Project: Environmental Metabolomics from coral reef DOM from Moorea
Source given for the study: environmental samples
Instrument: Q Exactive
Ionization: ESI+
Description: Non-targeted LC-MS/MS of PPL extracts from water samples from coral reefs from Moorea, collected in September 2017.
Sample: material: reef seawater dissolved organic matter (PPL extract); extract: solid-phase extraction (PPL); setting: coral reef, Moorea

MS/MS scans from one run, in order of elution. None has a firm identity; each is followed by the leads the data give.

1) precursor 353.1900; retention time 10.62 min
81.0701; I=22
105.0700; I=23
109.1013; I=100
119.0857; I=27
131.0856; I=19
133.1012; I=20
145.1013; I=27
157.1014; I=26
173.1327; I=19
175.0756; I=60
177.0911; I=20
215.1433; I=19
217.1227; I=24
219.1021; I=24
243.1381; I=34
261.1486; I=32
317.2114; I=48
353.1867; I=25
Small ions: 173.1327 C13H17+, 157.1014 C12H13+, 145.1013 C11H13+, 133.1012 C10H13+, 131.0856 C10H11+, 119.0857 C9H11+, 109.1013 C8H13+, 105.0700 C8H9+, 81.0701 C6H9+. No formula scored well. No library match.

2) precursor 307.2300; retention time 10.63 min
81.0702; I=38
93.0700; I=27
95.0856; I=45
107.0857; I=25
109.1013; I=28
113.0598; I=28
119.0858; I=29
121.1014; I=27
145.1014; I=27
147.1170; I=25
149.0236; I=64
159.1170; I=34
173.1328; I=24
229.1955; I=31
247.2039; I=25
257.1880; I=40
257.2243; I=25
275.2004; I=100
Small ions: 107.0857 C8H11+, 95.0856 C7H11+, 93.0700 C7H9+, 81.0702 C6H9+. No formula scored well. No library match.

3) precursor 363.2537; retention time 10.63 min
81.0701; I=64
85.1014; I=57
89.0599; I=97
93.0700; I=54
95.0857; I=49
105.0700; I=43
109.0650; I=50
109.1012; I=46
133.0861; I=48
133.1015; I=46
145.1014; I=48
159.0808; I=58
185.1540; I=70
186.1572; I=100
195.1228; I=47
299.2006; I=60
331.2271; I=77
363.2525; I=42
Ion C22H35O4+, likely [M+H]+ of C22H34O4; structure open. (p = 0.73).
Fragment ions: 363.2525 precursor | 331.2271 C21H31O3+ loss of CH4O | 299.2006 C20H27O2+ loss of C2H8O2 | 185.1540 C11H21O2+ | 159.0808 C11H11O+ | 145.1014 C11H13+ | 133.1015 C10H13+ | 109.1012 C8H13+ | 109.0650 C7H9O+ | 105.0700 C8H9+ | 95.0857 C7H11+ | 93.0700 C7H9+ | 85.1014 C6H13+ | 81.0701 C6H9+
Chance of each structure for C22H34O4 [M+H]+: dimethyl icosa-4,16-diynedioate, COC(=O)CCC#CCCCCCCCCCCC#CCCC(=O)OC (0.07) | COC(=O)CCCC=CC(C=CCCCC(=O)OC)=CC1CCCCC1 (0.04) | none of these (0.89)
